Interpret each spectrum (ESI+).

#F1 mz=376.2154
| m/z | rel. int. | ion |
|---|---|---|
| 67.0547 | 20 | C5H7+ |
| 81.0701 | 34 | C6H9+ |
| 83.0857 | 14 | C6H11+ |
| 95.0857 | 27 | C7H11+ |
| 109.1016 | 27 | C8H13+ |
| 121.1017 | 20 | C9H13+ |
| 126.0225 | 40 | C2H8NO3S+ |
| 251.2010 | 100 | C16H27O2+ |
| 252.2043 | 17 |  |
| 275.2009 | 38 | C18H27O2+ |
| 293.2115 | 43 | C18H29O3+ loss of H5NO2S |
| 307.2274 | 14 |  |
| 325.2381 | 20 |  |
| 376.2125 | 24 | C18H34NO5S+ precursor |
Annotation?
Tentatively the lipid FA 16:2;O amide of taurine (C18H33NO5S, [M+H]+). Estimated probability 0.60. Observed at 4.2 min.

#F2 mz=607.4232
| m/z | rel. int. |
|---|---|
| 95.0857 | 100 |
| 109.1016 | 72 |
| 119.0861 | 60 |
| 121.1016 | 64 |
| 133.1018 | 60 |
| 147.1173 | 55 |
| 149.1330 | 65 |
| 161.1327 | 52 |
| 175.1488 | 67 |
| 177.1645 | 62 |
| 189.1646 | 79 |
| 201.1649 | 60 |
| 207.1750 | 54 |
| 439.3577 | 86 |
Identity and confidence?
By mass alone: 161.1327 C12H17+, 149.1330 C11H17+, 147.1173 C11H15+, 133.1018 C10H13+, 121.1016 C9H13+, 119.0861 C9H11+, 109.1016 C8H13+, 95.0857 C7H11+. Ranked ion formulas (unconfirmed): C36H55N4O4+ 0.24. Observed at 4.3 min.

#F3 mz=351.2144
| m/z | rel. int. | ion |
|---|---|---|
| 69.0703 | 6 | C5H9+ |
| 81.0702 | 10 | C6H9+ |
| 95.0857 | 9 | C7H11+ |
| 107.0856 | 6 | C8H11+ |
| 119.0861 | 6 | C9H11+ |
| 121.1015 | 6 | C9H13+ |
| 133.1018 | 7 | C10H13+ |
| 140.0823 | 6 |  |
| 179.0348 | 6 |  |
| 195.1002 | 6 | C9H16NaO3+ |
| 233.0812 | 16 |  |
| 249.1128 | 6 |  |
| 289.2166 | 10 |  |
| 351.2148 | 100 | C18H32NaO5+ precursor |
What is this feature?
Tentative composition C18H32NaO5+. Estimated probability 0.54. Observed at 4.5 min.

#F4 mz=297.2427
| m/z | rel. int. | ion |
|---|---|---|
| 67.0546 | 58 | C5H7+ |
| 69.0702 | 25 | C5H9+ |
| 81.0701 | 98 | C6H9+ |
| 83.0857 | 19 | C6H11+ |
| 93.0700 | 21 | C7H9+ |
| 95.0857 | 100 | C7H11+ |
| 107.0858 | 18 | C8H11+ |
| 109.1015 | 60 | C8H13+ |
| 121.1016 | 27 | C9H13+ |
| 123.1172 | 27 | C9H15+ |
| 135.1173 | 22 | C10H15+ |
| 161.1327 | 16 | C12H17+ |
| 261.2216 | 19 | C18H29O+ loss of 2 H2O |
| 279.2322 | 44 | C18H31O2+ loss of H2O |
Which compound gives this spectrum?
Tentatively the lipid FA 18:1;O2 (C18H34O4, [M+H-H2O]+). Estimated probability 0.55. Observed at 4.6 min.

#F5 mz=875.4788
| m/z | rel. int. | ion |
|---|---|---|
| 109.0288 | 12 | C6H5O2+ |
| 187.0607 | 5 | C8H11O5+ |
| 287.0740 | 100 | C10H16NaO8+ |
| 288.0776 | 14 |  |
| 309.2575 | 11 |  |
| 355.2640 | 7 | C24H35O2+ |
| 359.0952 | 7 | C13H20NaO10+ |
| 391.2856 | 6 | C24H39O4+ |
| 401.1058 | 92 | C15H22NaO11+ |
| 402.1091 | 14 |  |
| 419.1164 | 79 | C15H24NaO12+ |
| 420.1204 | 7 |  |
| 485.3227 | 6 |  |
| 875.4777 | 85 | C45H72NaO15+ precursor |
Annotation?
Likely formula C45H72O15 ([M+Na]+, ion C45H72NaO15+). Estimated probability 0.79. Observed at 4.7 min.

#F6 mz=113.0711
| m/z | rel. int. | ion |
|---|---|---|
| 59.0609 | 10 | C2H7N2+ loss of C3H2O |
| 68.0499 | 71 | C4H6N+ loss of CH3NO |
| 70.0291 | 52 | C3H4NO+ loss of C2H5N |
| 70.0655 | 78 | C4H8N+ loss of HNCO |
| 71.0295 | 100 |  |
| 72.0447 | 10 | C3H6NO+ loss of C2H3N |
| 72.0811 | 13 |  |
| 80.0347 | 18 |  |
| 86.0602 | 16 | C4H8NO+ loss of HCN |
| 95.0605 | 11 | C5H7N2+ loss of H2O |
| 96.0081 | 33 |  |
| 96.0445 | 60 | C5H6NO+ loss of NH3 |
| 96.0809 | 19 |  |
| 113.0712 | 50 | C5H9N2O+ precursor |
Best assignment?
Tentative composition C5H9N2O+. Estimated probability 0.75. Observed at 4.8 min.

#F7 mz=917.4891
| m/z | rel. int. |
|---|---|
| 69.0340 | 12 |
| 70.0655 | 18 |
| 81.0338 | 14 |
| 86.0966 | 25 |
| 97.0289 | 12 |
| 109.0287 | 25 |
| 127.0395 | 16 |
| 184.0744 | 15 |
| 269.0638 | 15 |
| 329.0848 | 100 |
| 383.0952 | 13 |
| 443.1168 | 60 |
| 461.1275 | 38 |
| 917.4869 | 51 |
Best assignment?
By mass alone: 127.0395 C6H7O3+, 109.0287 C6H5O2+, 97.0289 C5H5O2+, 86.0966 C5H12N+, 81.0338 C5H5O+, 70.0655 C4H8N+, 69.0340 C4H5O+. Often a marker: 70.0655 (proline immonium); isomers are possible. Observed at 5.0 min.

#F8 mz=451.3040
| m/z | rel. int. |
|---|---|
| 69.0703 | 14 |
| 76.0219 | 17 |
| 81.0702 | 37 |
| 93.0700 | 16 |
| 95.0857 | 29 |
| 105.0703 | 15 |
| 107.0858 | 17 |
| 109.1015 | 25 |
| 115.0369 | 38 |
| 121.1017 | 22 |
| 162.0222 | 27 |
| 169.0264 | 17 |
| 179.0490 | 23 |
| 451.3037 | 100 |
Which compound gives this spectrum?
By mass alone: 121.1017 C9H13+, 109.1015 C8H13+, 107.0858 C8H11+, 105.0703 C8H9+, 95.0857 C7H11+, 93.0700 C7H9+, 81.0702 C6H9+, 69.0703 C5H9+. Observed at 5.1 min.

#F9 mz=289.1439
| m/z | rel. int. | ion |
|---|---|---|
| 95.0858 | 2 |  |
| 127.0395 | 2 |  |
| 233.0813 | 100 | C13H13O4+ loss of C4H8 |
| 234.0846 | 14 |  |
| 289.1439 | 54 | C17H21O4+ precursor |
Which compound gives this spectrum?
Ion formula C17H21O4+; adduct and structure open. A better scan would help confirm this. Estimated probability 0.95. Observed at 5.1 min.

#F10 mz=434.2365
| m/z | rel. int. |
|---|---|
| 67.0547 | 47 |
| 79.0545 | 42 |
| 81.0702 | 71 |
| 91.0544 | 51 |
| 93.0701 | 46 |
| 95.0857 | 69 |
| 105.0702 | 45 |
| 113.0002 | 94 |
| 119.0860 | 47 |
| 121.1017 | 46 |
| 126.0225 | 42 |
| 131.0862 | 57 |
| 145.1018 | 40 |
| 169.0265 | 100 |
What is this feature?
By mass alone: 145.1018 C11H13+, 131.0862 C10H11+, 121.1017 C9H13+, 119.0860 C9H11+, 105.0702 C8H9+, 95.0857 C7H11+, 93.0701 C7H9+, 91.0544 C7H7+, 81.0702 C6H9+, 79.0545 C6H7+, 67.0547 C5H7+. Often a marker: 91.0544 (benzyl or tropylium); isomers are possible. Ranked ion formulas (unconfirmed): C18H37NNaO9+ 0.20. Observed at 5.2 min.

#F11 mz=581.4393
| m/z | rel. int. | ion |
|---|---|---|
| 81.0701 | 8 | C6H9+ |
| 93.0702 | 7 | C7H9+ |
| 95.0858 | 12 | C7H11+ |
| 107.0859 | 9 | C8H11+ |
| 109.1016 | 9 | C8H13+ |
| 121.1017 | 7 | C9H13+ |
| 127.0396 | 28 | C6H7O3+ |
| 133.1021 | 6 | C10H13+ |
| 149.1328 | 8 | C11H17+ |
| 161.1325 | 6 | C12H17+ |
| 293.2097 | 10 | C16H30NaO3+ |
| 311.2201 | 41 | C16H32NaO4+ |
| 312.2233 | 7 |  |
| 581.4401 | 100 | C32H62NaO7+ precursor |
Which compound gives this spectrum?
Likely formula C32H62O7 ([M+Na]+, ion C32H62NaO7+). A better scan would help confirm this. Estimated probability 0.90. Observed at 5.2 min.

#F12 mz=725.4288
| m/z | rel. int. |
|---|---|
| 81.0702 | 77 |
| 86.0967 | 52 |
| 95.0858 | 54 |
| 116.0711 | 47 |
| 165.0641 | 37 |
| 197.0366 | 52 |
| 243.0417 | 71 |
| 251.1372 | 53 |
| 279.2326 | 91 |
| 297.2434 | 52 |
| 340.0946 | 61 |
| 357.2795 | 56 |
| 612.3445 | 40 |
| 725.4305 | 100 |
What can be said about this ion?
By mass alone: 116.0711 C5H10NO2+, 95.0858 C7H11+, 86.0967 C5H12N+, 81.0702 C6H9+. Often a marker: 86.0967 (leucine or isoleucine immonium); isomers are possible. Observed at 5.5 min.

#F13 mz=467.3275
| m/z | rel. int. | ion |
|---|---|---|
| 57.0704 | 10 | C4H9+ |
| 70.0656 | 9 | C4H8N+ |
| 81.0702 | 18 | C6H9+ |
| 86.0966 | 9 | C5H12N+ |
| 95.0858 | 13 | C7H11+ |
| 109.1017 | 12 | C8H13+ |
| 146.0607 | 17 | C9H8NO+ |
| 151.0758 | 37 | C9H11O2+ |
| 155.0108 | 10 |  |
| 159.0921 | 37 | C10H11N2+ |
| 188.0715 | 100 | C11H10NO2+ |
| 189.0749 | 9 |  |
| 197.0819 | 25 |  |
| 205.0979 | 27 | C11H13N2O2+ |
Which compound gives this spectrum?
Tentatively the lipid FA 18:2 amide of tryptophan (C29H42N2O3, [M+H]+). Estimated probability 0.64. Observed at 5.6 min.

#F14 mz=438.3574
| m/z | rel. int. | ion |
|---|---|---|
| 67.0547 | 44 | C5H7+ |
| 69.0703 | 43 | C5H9+ |
| 81.0702 | 78 | C6H9+ |
| 89.0600 | 49 |  |
| 93.0702 | 56 | C7H9+ |
| 95.0858 | 84 | C7H11+ |
| 107.0859 | 57 | C8H11+ |
| 109.1016 | 62 | C8H13+ |
| 119.0861 | 47 | C9H11+ |
| 121.1017 | 55 | C9H13+ |
| 131.0862 | 46 | C10H11+ |
| 133.1019 | 48 | C10H13+ |
| 135.1175 | 40 | C10H15+ |
| 165.0916 | 100 | C10H13O2+ |
What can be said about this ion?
Tentative composition C26H48NO4+. Another ion of the same compound would help confirm this. Estimated probability 0.55. Observed at 5.6 min.

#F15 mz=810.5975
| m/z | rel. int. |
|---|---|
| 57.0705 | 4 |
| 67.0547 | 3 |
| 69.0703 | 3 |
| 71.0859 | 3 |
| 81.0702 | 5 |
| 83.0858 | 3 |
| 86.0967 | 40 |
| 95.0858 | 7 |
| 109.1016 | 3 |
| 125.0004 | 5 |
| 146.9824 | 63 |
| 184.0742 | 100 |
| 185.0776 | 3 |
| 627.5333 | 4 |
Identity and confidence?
By mass alone: 95.0858 C7H11+, 86.0967 C5H12N+, 81.0702 C6H9+. Observed at 5.6 min.

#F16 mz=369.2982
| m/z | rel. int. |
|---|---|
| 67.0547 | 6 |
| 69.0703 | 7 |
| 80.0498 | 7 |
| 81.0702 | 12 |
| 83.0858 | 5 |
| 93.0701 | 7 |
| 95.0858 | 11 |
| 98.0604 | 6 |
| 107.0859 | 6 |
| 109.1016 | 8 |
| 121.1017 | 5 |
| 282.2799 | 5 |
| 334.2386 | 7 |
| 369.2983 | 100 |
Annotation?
By mass alone: 121.1017 C9H13+, 109.1016 C8H13+, 107.0859 C8H11+, 98.0604 C5H8NO+, 95.0858 C7H11+, 93.0701 C7H9+, 83.0858 C6H11+, 81.0702 C6H9+, 80.0498 C5H6N+, 69.0703 C5H9+, 67.0547 C5H7+. Observed at 5.7 min.

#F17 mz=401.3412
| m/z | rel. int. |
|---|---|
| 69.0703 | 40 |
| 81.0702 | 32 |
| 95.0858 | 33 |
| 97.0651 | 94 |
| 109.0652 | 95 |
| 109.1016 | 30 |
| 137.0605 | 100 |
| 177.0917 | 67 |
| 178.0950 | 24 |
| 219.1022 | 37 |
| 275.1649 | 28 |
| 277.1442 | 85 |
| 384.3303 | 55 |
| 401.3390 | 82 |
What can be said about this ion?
By mass alone: 137.0605 C8H9O2+, 109.1016 C8H13+, 109.0652 C7H9O+, 97.0651 C6H9O+, 95.0858 C7H11+, 81.0702 C6H9+, 69.0703 C5H9+. Observed at 5.7 min.

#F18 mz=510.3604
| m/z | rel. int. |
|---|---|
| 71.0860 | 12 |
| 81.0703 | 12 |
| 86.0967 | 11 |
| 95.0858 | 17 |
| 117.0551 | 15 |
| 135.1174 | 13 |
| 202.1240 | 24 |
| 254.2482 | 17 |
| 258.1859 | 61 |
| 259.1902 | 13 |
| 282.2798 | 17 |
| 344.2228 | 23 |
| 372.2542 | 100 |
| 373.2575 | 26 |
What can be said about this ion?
By mass alone: 135.1174 C10H15+, 117.0551 C5H9O3+, 95.0858 C7H11+, 86.0967 C5H12N+, 81.0703 C6H9+, 71.0860 C5H11+. Ranked ion formulas (unconfirmed): C32H48NO4+ 0.29. Observed at 5.7 min.

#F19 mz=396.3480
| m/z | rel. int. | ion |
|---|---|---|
| 57.0341 | 17 | C3H5O+ |
| 60.0449 | 19 | C2H6NO+ |
| 67.0547 | 15 | C5H7+ |
| 69.0703 | 17 | C5H9+ |
| 70.0655 | 15 | C4H8N+ |
| 81.0702 | 26 | C6H9+ |
| 86.0967 | 100 | C5H12N+ |
| 95.0858 | 23 | C7H11+ |
| 103.0393 | 35 | C4H7O3+ |
| 132.1026 | 73 | C6H14NO2+ |
| 142.1233 | 43 | C8H16NO+ |
| 278.2849 | 36 | C19H36N+ |
| 282.2798 | 33 | C18H36NO+ |
| 306.2800 | 21 | C20H36NO+ loss of C4H10O2 |
What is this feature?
Likely the lipid FA 18:1 amide of leucine (C24H45NO3, [M+H]+). Estimated probability 0.77. Observed at 5.8 min.

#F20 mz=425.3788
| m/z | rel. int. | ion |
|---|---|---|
| 69.0703 | 52 | C5H9+ |
| 81.0702 | 80 | C6H9+ |
| 83.0858 | 25 | C6H11+ |
| 95.0857 | 60 | C7H11+ |
| 107.0858 | 31 | C8H11+ |
| 109.1016 | 72 | C8H13+ |
| 119.0861 | 28 | C9H11+ |
| 121.1017 | 53 | C9H13+ |
| 123.1173 | 30 | C9H15+ |
| 135.1174 | 34 | C10H15+ |
| 147.1174 | 32 | C11H15+ |
| 149.1330 | 27 | C11H17+ |
| 165.0915 | 100 |  |
| 189.1645 | 24 | C14H21+ |
Annotation?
Ion formula C30H49O+; adduct and structure open. Estimated probability 1.00. Observed at 5.9 min.

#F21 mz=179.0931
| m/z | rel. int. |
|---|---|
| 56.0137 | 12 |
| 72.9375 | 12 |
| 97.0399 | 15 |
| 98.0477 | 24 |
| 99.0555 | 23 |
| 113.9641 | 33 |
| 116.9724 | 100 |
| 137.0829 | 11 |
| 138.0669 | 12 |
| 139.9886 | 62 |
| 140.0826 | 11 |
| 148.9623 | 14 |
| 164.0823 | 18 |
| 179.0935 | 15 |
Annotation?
Tentative composition C8H11N4O+. The call may need more than this one scan. Some main peaks are unassigned, so the spectrum may be mixed. Observed at 6.0 min.

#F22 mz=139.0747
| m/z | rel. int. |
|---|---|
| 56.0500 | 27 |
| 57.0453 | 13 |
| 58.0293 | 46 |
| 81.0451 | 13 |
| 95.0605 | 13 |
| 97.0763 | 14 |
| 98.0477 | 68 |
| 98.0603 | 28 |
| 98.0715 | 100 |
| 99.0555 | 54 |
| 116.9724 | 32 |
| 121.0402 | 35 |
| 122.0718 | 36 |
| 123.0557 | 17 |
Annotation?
By mass alone: 123.0557 C6H7N2O+, 122.0718 C6H8N3+, 99.0555 C4H7N2O+, 98.0715 C4H8N3+, 98.0603 C5H8NO+, 97.0763 C5H9N2+, 95.0605 C5H7N2+, 81.0451 C4H5N2+. Observed at 6.0 min.

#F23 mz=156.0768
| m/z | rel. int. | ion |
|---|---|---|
| 70.0655 | 35 | C4H8N+ loss of C2H2N2O2 |
| 74.0478 | 17 |  |
| 97.0651 | 16 |  |
| 98.0477 | 100 |  |
| 98.0603 | 23 | C5H8NO+ loss of CH2N2O |
| 99.0556 | 20 | C4H7N2O+ loss of C2H3NO |
| 110.0716 | 43 | C5H8N3+ loss of CH2O2 |
| 112.1125 | 21 |  |
| 113.0713 | 27 | C5H9N2O+ loss of HNCO |
| 114.0667 | 48 | C4H8N3O+ loss of C2H2O |
| 114.0919 | 32 |  |
| 115.0870 | 19 |  |
| 116.0711 | 39 | C5H10NO2+ loss of CN2 |
| 139.0748 | 60 | C6H9N3O+• |
Identity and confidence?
Likely formula C6H9N3O2 ([M+H]+, ion C6H10N3O2+). Estimated probability 0.72. Observed at 6.0 min.

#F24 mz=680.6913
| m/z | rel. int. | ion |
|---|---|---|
| 57.0704 | 35 | C4H9+ |
| 59.0497 | 74 | C3H7O+ |
| 60.0449 | 83 | C2H6NO+ |
| 67.0546 | 33 | C5H7+ |
| 81.0702 | 52 | C6H9+ |
| 83.0858 | 31 | C6H11+ |
| 95.0857 | 54 | C7H11+ |
| 109.1016 | 31 | C8H13+ |
| 266.2848 | 63 | C18H36N+ |
| 284.2953 | 100 | C18H38NO+ |
| 312.3269 | 36 | C20H42NO+ |
| 396.4207 | 58 | C26H54NO+ |
| 662.6826 | 75 | C44H88NO2+ loss of H2O |
| 663.6857 | 41 |  |
What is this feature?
Tentatively the lipid Cer 44:0;O2 (C44H89NO3, [M+H]+). Estimated probability 0.59. Observed at 6.2 min.

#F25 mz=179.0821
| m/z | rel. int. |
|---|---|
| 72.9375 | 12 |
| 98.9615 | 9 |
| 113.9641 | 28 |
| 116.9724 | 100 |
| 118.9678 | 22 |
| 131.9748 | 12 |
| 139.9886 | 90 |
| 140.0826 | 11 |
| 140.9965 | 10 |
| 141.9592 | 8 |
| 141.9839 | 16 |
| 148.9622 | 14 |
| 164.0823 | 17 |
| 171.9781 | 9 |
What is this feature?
Unknown. Observed at 6.2 min.

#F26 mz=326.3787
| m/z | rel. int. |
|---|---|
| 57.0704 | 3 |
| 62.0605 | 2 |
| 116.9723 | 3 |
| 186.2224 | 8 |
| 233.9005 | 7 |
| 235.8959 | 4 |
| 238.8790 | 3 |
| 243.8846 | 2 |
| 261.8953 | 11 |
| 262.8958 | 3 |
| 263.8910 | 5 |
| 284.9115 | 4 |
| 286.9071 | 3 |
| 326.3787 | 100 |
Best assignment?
By mass alone: 62.0605 C2H8NO+, 57.0704 C4H9+. Observed at 6.4 min.

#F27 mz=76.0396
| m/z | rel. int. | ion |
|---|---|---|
| 57.0453 | 3 |  |
| 58.0293 | 25 | C2H4NO+ loss of H2O |
| 58.0657 | 2 |  |
| 59.0371 | 100 |  |
| 76.0397 | 84 | C2H6NO2+ precursor |
What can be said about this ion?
Ion formula C2H6NO2+; adduct and structure open. May be an in-source fragment. Estimated probability 0.98. Observed at 6.4 min.

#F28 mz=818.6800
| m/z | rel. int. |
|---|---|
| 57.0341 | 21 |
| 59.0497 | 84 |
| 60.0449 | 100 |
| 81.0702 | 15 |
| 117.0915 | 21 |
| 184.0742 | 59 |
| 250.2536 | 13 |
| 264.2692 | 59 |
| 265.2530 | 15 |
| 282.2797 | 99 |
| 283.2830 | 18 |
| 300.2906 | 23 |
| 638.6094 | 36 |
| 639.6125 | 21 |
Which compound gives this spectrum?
By mass alone: 117.0915 C6H13O2+, 81.0702 C6H9+, 60.0449 C2H6NO+, 59.0497 C3H7O+, 57.0341 C3H5O+. Observed at 6.5 min.

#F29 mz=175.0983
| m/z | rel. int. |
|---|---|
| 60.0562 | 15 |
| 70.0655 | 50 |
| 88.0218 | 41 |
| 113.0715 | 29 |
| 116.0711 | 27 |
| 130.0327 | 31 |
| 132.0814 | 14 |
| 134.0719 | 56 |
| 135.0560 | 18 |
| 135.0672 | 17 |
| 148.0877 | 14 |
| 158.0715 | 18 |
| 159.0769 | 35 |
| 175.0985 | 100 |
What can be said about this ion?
Ion formula C9H11N4+; adduct and structure open. Observed at 6.5 min.

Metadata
Sample origin: Mus musculus
Acquired on: Q-Exactive
Material: feces
Genotype: Apoe knockout
Title: ApoEKO IHC mousegut
